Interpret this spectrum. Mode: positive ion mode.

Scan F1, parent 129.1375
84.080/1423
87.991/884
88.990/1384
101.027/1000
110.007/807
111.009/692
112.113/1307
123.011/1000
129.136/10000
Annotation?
Ion C7H17N2+, likely [M+H]+ of C7H16N2; structure open. Observed at 0.3 min.

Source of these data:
Organism: Mus musculus
Instrument: maXis
Study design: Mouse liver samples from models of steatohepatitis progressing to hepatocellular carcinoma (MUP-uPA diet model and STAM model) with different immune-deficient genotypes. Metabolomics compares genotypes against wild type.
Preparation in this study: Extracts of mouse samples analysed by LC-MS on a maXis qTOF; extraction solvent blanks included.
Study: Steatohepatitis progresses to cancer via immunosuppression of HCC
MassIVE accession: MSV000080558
